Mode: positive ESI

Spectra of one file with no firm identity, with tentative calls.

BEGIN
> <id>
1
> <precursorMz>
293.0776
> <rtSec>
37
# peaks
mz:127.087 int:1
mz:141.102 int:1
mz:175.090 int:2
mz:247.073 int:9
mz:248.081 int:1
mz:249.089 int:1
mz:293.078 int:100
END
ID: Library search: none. No confident formula. Neutral losses: CH2O2 to 247.073.

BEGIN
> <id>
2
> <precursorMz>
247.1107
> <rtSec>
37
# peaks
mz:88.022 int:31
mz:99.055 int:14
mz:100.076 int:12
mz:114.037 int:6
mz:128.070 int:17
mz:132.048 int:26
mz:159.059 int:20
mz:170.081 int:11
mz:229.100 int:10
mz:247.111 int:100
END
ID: C10H19N2O3S+; most likely C10H18N2O3S as [M+H]+. No structure assigned.
Assigned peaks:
- m/z 88.022 C3H6NS+
- m/z 99.055 C4H7N2O+
- m/z 100.076 C5H10NO+
- m/z 114.037 C5H8NS+
- m/z 128.070 C6H10NO2+
- m/z 132.048 C5H10NOS+
- m/z 159.059 C6H11N2OS+
- m/z 170.081 C8H12NO3+
- m/z 229.100 C10H17N2O2S+
- m/z 247.111 C10H19N2O3S+ precursor

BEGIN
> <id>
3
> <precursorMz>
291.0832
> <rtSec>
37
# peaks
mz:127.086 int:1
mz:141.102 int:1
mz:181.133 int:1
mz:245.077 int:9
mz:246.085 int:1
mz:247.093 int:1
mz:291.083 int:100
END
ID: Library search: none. Formula candidates: C11H19N2O3S2+ 0.66; C10H15N2O8+ 0.33. If right, neutral C11H18N2O3S2, [M+H]+. If C11H19N2O3S2+: fragments: 247.093 C10H19N2OS2+, 245.077 C10H17N2OS2+, 181.133 C10H17N2O+, 141.102 C7H13N2O+, 127.086 C6H11N2O+. Neutral losses: CH2O2 to 245.077.

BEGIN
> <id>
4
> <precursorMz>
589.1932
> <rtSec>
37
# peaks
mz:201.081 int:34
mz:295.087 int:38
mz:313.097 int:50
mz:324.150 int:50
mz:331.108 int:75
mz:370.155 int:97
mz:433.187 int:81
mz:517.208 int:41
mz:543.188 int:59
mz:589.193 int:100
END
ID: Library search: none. Formula candidates: C30H29N4O9+ 0.39. Neutral losses: CH2O2 to 543.188.

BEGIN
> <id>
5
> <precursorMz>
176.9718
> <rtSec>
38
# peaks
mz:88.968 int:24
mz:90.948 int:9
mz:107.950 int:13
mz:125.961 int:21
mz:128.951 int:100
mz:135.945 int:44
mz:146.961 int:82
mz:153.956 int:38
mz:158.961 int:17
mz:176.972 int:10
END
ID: Reads as inorganic or metal-containing ion.

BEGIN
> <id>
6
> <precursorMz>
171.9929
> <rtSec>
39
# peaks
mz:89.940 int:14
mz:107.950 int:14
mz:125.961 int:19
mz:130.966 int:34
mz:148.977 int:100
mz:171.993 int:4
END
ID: Reads as inorganic or metal-containing ion.

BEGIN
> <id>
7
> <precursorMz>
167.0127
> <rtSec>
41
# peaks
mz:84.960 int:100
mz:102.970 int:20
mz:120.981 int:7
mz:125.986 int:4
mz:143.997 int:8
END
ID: Reads as calcium adduct ion (CaC5H7N2O2+).

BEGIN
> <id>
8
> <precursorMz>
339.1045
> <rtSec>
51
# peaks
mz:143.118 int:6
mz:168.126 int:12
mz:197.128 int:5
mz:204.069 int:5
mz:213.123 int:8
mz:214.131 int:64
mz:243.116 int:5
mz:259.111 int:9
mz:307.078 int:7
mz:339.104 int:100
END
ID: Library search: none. Formula candidates: C12H23N2O5S2+ 0.43. Neutral losses: CH4O to 307.078. Low-mass fragments fit 143.118 C7H15N2O+.
